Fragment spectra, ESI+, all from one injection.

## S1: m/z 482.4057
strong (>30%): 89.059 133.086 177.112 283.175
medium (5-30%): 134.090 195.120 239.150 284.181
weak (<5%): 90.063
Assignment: Ion C25H56NO7+, likely [M+NH4]+ of C25H52O7; structure open. Class: Organooxygen compounds. Estimated probability 0.88. Retention time: 446 s.
Chance of each structure for C25H52O7 [M+NH4]+: CCCCCCCCCCCCCOCCOCCOCCOCCOCCOCCO, p=27%; CCCCCCCCCCCC(C)OCCOCCOCCOCCOCCOCCO (in silico), p=8%; something else, p=65%

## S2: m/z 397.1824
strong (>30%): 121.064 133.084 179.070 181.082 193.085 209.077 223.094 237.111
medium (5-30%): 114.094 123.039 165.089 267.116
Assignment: Small ions: 121.064 C8H9O+. Retention time: 620 s.

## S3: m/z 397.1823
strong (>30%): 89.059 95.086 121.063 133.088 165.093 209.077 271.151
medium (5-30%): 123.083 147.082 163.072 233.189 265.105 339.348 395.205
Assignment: Small ions: 89.059 C4H9O2+. Commonly read as 89.059 (polyethylene glycol unit), though other structures fit. Retention time: 622 s.

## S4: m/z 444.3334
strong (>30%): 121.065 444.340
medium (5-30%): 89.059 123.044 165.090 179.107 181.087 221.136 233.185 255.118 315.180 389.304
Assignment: Composition C24H46NO6+; not identified further. A better scan would help confirm this. Retention time: 623 s.

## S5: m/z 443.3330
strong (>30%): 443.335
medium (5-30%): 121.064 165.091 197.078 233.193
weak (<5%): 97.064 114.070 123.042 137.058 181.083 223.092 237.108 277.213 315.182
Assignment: Small ions: 165.091 C10H13O2+, 97.064 C6H9O+. Retention time: 634 s.

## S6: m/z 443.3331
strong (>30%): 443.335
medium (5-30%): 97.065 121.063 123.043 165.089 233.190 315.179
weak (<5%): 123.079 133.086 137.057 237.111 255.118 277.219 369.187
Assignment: Small ions: 97.065 C6H9O+. Retention time: 638 s.

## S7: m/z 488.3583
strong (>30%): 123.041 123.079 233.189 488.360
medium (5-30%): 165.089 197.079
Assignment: Composition C26H50NO7+; not identified further. A better scan would help confirm this. Retention time: 640 s.

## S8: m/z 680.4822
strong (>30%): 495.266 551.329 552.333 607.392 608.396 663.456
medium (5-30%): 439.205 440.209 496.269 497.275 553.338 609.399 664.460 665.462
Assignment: Best ion formula, uncertain: C42H67NO4P+. Retention time: 654 s.

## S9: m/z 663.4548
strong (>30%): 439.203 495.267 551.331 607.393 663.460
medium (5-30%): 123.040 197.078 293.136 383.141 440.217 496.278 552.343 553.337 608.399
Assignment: Best ion formula, uncertain: C42H64O4P+. Another ion of the same compound would help confirm this. Retention time: 656 s.

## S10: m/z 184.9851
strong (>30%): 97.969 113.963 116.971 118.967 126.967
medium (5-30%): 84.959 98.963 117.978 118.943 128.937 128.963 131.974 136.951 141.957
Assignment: Reads as inorganic or metal-containing ion. Estimated probability 0.80. Retention time: 733 s.

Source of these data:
Source: Homo sapiens
Acquired on: maXis
Treatment: storage in fridge for 24 hours
Material: urine
Project: Urine Storage Study 5.16.22
